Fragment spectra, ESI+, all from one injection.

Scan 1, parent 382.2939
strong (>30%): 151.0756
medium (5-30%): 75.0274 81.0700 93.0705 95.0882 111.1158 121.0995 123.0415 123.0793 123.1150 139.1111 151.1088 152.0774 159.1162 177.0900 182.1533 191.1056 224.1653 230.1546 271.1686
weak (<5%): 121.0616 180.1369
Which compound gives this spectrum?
C22H40NO4+; most likely C22H36O4 as [M+NH4]+. No structure assigned. Estimated probability 0.74. Eluted at 343 s.
Ranked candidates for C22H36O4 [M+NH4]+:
35% Methyl-10-gingerol, CCCCCCCCCC(O)CC(=O)CCc1ccc(OC)c(OC)c1
14% 1-(3-ethoxy-4-hydroxyphenyl)-5-hydroxytetradecan-3-one, CCCCCCCCCC(O)CC(=O)CCc1ccc(O)c(OCC)c1
51% something else
Annotated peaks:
224.1653: C13H22NO2+ (loss of C9H18O2)
191.1056: C12H15O2+ (loss of C10H25NO2)
182.1533: C11H20NO+
180.1369: C11H18NO+
177.0900: C11H13O2+
159.1162: C12H15+
151.0756: C9H11O2+
139.1111: C9H15O+
123.1150: C9H15+
123.0793: C8H11O+
121.0995: C9H13+
111.1158: C8H15+
93.0705: C7H9+
81.0700: C6H9+

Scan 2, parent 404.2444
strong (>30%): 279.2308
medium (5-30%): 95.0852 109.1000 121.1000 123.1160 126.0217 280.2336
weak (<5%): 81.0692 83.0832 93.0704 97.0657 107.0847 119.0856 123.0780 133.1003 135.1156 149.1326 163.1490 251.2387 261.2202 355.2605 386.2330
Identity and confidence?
A weak lead: FA 18:2;O amide of taurine, C20H37NO5S, [M+H]+. Estimated probability 0.88. Eluted at 352 s.
Annotated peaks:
279.2308: C18H31O2+ (loss of C2H7NO3S)
149.1326: C11H17+
135.1156: C10H15+
126.0217: C2H8NO3S+
123.1160: C9H15+
121.1000: C9H13+
109.1000: C8H13+
107.0847: C8H11+
95.0852: C7H11+
81.0692: C6H9+

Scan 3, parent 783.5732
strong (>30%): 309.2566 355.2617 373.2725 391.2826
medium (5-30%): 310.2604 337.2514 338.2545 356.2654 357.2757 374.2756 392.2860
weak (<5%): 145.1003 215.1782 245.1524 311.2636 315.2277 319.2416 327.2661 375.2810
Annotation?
Ion formula probably C48H79O8+. This spectrum alone may not be enough to confirm it. Estimated probability 0.51. Eluted at 346 s.
Ranked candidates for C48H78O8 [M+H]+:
17% CC(CCC(=O)O)C1CCC2C3C(O)CC4CC(OC(=O)CCC(C)C5CCC6C7C(O)CC8CC(O)CCC8(C)C7CC(O)C56C)CCC4(C)C3CCC12C
4% CC(CCC(=O)OC1CCC2(C)C(C1)CC(O)C1C2CC(O)C2(C)C(C(C)CCC(=O)O)CCC12)C1CCC2C3CCC4CC(O)CCC4(C)C3CC(O)C12C
3% CC(CCC(=O)OC1CCC2(C)C(C1)CC(O)C1C2CC(O)C2(C)C(C(C)CCC(=O)O)CCC12)C1CCC2C3C(O)CC4CC(O)CCC4(C)C3CCC12C
76% something else
Annotated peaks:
391.2826: C24H39O4+
373.2725: C24H37O3+
357.2757: C24H37O2+
355.2617: C24H35O2+
337.2514: C24H33O+
309.2566: C23H33+

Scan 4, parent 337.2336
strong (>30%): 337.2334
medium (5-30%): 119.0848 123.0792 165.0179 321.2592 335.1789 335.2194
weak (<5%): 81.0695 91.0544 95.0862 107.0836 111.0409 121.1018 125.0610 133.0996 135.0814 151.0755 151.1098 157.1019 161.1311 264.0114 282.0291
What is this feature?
Ion formula probably C20H33O4+. This scan alone may not settle the call. Eluted at 340 s.

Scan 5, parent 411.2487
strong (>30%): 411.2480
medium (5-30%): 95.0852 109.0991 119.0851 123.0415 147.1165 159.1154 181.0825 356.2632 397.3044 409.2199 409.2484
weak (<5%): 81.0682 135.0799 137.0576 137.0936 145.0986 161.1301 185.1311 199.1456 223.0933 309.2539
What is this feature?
Ion formula probably C24H36NaO4+. This scan alone may not settle the call. Estimated probability 0.78. Eluted at 350 s.
Annotated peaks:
411.2480: C24H36NaO4+ (precursor)
181.0825: C8H14NaO3+
159.1154: C12H15+
147.1165: C11H15+
137.0936: C7H14NaO+
135.0799: C9H11O+
123.0415: C5H8NaO2+
119.0851: C9H11+
95.0852: C7H11+

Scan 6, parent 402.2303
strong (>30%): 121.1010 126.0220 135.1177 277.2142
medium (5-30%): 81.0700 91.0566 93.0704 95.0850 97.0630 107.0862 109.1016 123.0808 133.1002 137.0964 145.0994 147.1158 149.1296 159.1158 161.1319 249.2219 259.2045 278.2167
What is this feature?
A weak lead: FA 18:3;O amide of taurine, C20H35NO5S, [M+H]+. Estimated probability 0.60. Eluted at 334 s.
Annotated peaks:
277.2142: C18H29O2+ (loss of C2H7NO3S)
259.2045: C18H27O+ (loss of C2H9NO4S)
249.2219: C17H29O+ (loss of C3H7NO4S)
161.1319: C12H17+
159.1158: C12H15+
147.1158: C11H15+
145.0994: C11H13+
137.0964: C9H13O+
135.1177: C10H15+
133.1002: C10H13+
126.0220: C2H8NO3S+
123.0808: C8H11O+
121.1010: C9H13+
109.1016: C8H13+
107.0862: C8H11+
97.0630: C6H9O+
95.0850: C7H11+
93.0704: C7H9+
91.0566: C4H11S+
81.0700: C6H9+

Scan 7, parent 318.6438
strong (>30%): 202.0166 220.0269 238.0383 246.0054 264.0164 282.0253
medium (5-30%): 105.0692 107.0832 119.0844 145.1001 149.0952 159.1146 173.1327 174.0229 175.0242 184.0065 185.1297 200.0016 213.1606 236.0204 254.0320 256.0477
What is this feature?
No formula scored well. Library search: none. Eluted at 355 s.

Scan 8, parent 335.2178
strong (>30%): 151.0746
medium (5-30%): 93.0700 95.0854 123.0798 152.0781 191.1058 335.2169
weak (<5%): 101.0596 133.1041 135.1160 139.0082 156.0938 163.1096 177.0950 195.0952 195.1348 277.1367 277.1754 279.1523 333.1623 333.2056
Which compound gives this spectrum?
Ion formula probably C20H31O4+. This scan alone may not settle the call. Estimated probability 0.76. Eluted at 357 s.
Annotated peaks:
335.2169: C20H31O4+ (precursor)
191.1058: C12H15O2+ (loss of C8H16O2)
163.1096: C11H15O+ (loss of C9H16O3)
151.0746: C9H11O2+ (loss of C11H20O2)
123.0798: C8H11O+
95.0854: C7H11+
93.0700: C7H9+

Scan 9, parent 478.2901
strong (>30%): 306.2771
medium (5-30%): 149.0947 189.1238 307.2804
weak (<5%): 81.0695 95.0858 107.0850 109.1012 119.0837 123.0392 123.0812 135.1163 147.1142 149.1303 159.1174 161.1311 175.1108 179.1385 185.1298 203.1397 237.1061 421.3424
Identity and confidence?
Tentatively GP-NAE 18:2, CCCCCC=CCC=CCCCCCCCC(=O)NCCOP(=O)(O)OCC(O)CO or a related isomer (C23H44NO7P, [M+H]+). Estimated probability 0.53. Eluted at 369 s.
Ranked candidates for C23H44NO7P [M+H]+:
53% GP-NAE 18:2, CCCCCC=CCC=CCCCCCCCC(=O)NCCOP(=O)(O)OCC(O)CO
4% CCCCCC=CCC=CCCCCCCCC(=O)C(CN)OP(=O)(O)OCC(O)CO
43% something else
Annotated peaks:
306.2771: C20H36NO+ (loss of C3H9O6P)
161.1311: C12H17+
149.0947: C10H13O+

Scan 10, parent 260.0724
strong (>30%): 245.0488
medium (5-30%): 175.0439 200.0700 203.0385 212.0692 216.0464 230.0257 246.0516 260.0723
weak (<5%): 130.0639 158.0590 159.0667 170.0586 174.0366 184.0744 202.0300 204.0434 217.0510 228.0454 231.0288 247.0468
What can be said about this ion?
C14H14NO2S+; most likely C14H13NO2S as [M+H]+. No structure assigned. Estimated probability 0.88. Eluted at 358 s.
Annotated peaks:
260.0723: C14H14NO2S+ (precursor)
230.0257: C12H8NO2S+ (loss of C2H6)
216.0464: C12H10NOS+ (loss of C2H4O)
212.0692: C13H10NO2+ (loss of CH4S)
200.0700: C12H10NO2+ (loss of C2H4S)

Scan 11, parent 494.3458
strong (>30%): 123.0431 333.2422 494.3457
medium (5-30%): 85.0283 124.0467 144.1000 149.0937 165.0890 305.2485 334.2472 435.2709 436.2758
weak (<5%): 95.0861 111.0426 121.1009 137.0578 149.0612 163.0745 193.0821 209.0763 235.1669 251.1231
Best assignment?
Ion formula probably C28H48NO6+. This scan alone may not settle the call. Estimated probability 0.78. Eluted at 339 s.
Annotated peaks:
494.3457: C28H48NO6+ (precursor)
435.2709: C25H39O6+ (loss of C3H9N)
333.2422: C21H33O3+ (loss of C7H15NO3)
305.2485: C20H33O2+ (loss of C8H15NO4)
235.1669: C15H23O2+
165.0890: C10H13O2+
163.0745: C10H11O2+
144.1000: C7H14NO2+
137.0578: C8H9O2+
123.0431: C7H7O2+
121.1009: C9H13+
111.0426: C6H7O2+
95.0861: C7H11+
85.0283: C4H5O2+

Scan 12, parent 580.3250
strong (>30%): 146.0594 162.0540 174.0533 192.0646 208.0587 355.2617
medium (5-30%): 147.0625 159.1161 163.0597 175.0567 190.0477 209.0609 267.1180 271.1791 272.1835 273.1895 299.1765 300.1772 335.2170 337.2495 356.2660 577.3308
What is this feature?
No formula scored well. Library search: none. Eluted at 356 s.

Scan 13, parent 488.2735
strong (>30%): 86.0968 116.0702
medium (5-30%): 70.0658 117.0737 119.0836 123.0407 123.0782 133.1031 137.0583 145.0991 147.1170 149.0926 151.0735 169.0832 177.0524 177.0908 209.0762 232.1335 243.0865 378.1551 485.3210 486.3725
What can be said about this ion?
C26H38N3O6+; most likely C26H37N3O6 as [M+H]+. No structure assigned. Class: Carboxylic acids and derivatives. Estimated probability 0.74. Eluted at 336 s.
Annotated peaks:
243.0865: C11H15O6+
232.1335: C14H18NO2+
209.0762: C6H13N2O6+
177.0908: C11H13O2+
149.0926: C5H13N2O3+
147.1170: C11H15+
145.0991: C11H13+
137.0583: C8H9O2+
123.0407: C2H7N2O4+
119.0836: C9H11+
116.0702: C5H10NO2+
86.0968: C5H12N+
70.0658: C4H8N+

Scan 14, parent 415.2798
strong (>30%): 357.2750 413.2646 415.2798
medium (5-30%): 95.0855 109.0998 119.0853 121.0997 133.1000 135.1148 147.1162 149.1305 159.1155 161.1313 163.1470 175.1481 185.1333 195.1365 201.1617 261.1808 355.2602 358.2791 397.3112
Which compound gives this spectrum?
Ion formula C24H40NaO4+; adduct and structure open. Class: Steroids and steroid derivatives. Estimated probability 1.00. Eluted at 367 s.
Annotated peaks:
415.2798: C24H40NaO4+ (precursor)
355.2602: C22H36NaO2+ (loss of C2H4O2)
261.1808: C15H26NaO2+ (loss of C9H14O2)
185.1333: C14H17+
175.1481: C13H19+
163.1470: C12H19+
161.1313: C12H17+
159.1155: C12H15+
147.1162: C11H15+
133.1000: C10H13+
119.0853: C9H11+
95.0855: C7H11+

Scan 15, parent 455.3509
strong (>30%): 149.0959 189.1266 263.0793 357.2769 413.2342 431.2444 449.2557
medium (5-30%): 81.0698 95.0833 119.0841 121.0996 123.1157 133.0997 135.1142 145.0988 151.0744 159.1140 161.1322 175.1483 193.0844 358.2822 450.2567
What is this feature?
Ion formula probably C30H47O3+. Estimated probability 0.63. Eluted at 330 s.
Annotated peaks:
357.2769: C24H37O2+ (loss of C6H10O)
193.0844: C11H13O3+
189.1266: C13H17O+
175.1483: C13H19+
161.1322: C12H17+
151.0744: C9H11O2+
149.0959: C10H13O+
133.0997: C10H13+
123.1157: C9H15+
121.0996: C9H13+
119.0841: C9H11+
81.0698: C6H9+

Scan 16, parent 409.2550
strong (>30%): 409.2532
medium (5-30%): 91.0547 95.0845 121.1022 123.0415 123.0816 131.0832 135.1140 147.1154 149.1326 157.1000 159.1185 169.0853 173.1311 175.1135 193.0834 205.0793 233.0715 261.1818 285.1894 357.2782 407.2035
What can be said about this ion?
Ion formula probably C23H37O6+. This scan alone may not settle the call. Eluted at 343 s.

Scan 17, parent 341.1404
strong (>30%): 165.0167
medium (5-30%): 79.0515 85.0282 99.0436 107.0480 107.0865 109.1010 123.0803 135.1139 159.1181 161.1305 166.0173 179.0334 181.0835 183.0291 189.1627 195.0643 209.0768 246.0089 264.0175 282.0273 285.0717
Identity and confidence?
[M+H]+ of C20H20O5; best candidate, uncertain: 8-Prenylnaringenin, CC(C)=CCc1c(O)cc(O)c2c1OC(c1ccc(O)cc1)CC2=O. Estimated probability 0.58. Eluted at 339 s.
Ranked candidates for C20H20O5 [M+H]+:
58% 8-Prenylnaringenin, CC(C)=CCc1c(O)cc(O)c2c1OC(c1ccc(O)cc1)CC2=O
4% 6-Prenylnaringenin, CC(C)=CCc1c(O)cc2c(c1O)C(=O)CC(c1ccc(O)cc1)O2
38% something else
Annotated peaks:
285.0717: C16H13O5+ (loss of C4H8)
195.0643: C10H11O4+ (loss of C10H10O)
183.0291: C8H7O5+ (loss of C12H14)
181.0835: C10H13O3+ (loss of C10H8O2)
179.0334: C9H7O4+ (loss of C11H14O)
165.0167: C8H5O4+ (loss of C12H16O)
161.1305: C12H17+ (loss of C8H4O5)
123.0803: C8H11O+
109.1010: C8H13+
107.0865: C8H11+
107.0480: C7H7O+
99.0436: C5H7O2+
85.0282: C4H5O2+

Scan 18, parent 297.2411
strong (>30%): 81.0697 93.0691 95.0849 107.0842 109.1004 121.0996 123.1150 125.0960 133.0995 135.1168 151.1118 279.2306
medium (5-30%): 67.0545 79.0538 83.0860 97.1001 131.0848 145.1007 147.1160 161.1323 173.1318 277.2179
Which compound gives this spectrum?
Ion formula C18H33O3+; adduct and structure open. This scan alone may not settle the call. Estimated probability 0.98. Eluted at 340 s.
Annotated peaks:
279.2306: C18H31O2+ (loss of H2O)
161.1323: C12H17+ (loss of C6H16O3)
151.1118: C10H15O+ (loss of C8H18O2)
147.1160: C11H15+ (loss of C7H18O3)
145.1007: C11H13+ (loss of C7H20O3)
135.1168: C10H15+ (loss of C8H18O3)
133.0995: C10H13+ (loss of C8H20O3)
131.0848: C10H11+ (loss of C8H22O3)
125.0960: C8H13O+ (loss of C10H20O2)
123.1150: C9H15+ (loss of C9H18O3)
121.0996: C9H13+ (loss of C9H20O3)
109.1004: C8H13+ (loss of C10H20O3)
107.0842: C8H11+ (loss of C10H22O3)
97.1001: C7H13+
95.0849: C7H11+
93.0691: C7H9+
83.0860: C6H11+
81.0697: C6H9+
79.0538: C6H7+
67.0545: C5H7+

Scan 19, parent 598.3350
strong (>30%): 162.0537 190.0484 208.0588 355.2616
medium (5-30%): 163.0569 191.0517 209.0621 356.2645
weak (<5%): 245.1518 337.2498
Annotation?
No formula scored well. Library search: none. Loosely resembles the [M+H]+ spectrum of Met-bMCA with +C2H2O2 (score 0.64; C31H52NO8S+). Eluted at 352 s.

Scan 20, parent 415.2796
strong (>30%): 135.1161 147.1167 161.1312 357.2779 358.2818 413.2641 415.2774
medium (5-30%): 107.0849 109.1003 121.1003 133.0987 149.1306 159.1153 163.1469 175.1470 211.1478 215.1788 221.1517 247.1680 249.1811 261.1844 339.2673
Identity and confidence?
Ion formula C24H40NaO4+; adduct and structure open. Class: Steroids and steroid derivatives. Estimated probability 1.00. Eluted at 344 s.
Annotated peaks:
415.2774: C24H40NaO4+ (precursor)
261.1844: C17H25O2+ (loss of C7H15NaO2)
249.1811: C14H26NaO2+ (loss of C10H14O2)
215.1788: C16H23+
211.1478: C16H19+
175.1470: C13H19+
163.1469: C12H19+
161.1312: C12H17+
147.1167: C11H15+
135.1161: C10H15+
121.1003: C9H13+
109.1003: C8H13+
107.0849: C8H11+

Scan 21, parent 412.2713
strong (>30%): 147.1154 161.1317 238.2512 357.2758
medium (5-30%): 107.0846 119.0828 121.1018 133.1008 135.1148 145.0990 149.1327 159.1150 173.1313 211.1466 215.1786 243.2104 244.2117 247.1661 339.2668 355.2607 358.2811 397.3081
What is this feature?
By mass alone: 149.1327 C11H17+, 133.1008 C10H13+, 121.1018 C9H13+. No formula scored well. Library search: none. Eluted at 367 s.

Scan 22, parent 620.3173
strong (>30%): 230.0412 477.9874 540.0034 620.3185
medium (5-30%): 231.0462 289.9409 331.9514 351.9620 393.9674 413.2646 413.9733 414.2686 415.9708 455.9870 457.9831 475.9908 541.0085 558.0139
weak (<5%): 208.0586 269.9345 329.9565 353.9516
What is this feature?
Ion formula probably C34H47NNaO8+. Another ion of the same compound would help confirm this. Much of the strong signal is not assigned to this ion. Eluted at 356 s.

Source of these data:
Species: Mus musculus
Instrument: maXis
Preparation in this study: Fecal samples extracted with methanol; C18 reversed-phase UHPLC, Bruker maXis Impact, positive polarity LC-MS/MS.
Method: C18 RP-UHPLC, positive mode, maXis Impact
Material: feces
Extract: methanol
Title: SEED Mouse Fecal
Keywords: mouse, fecal, SEED
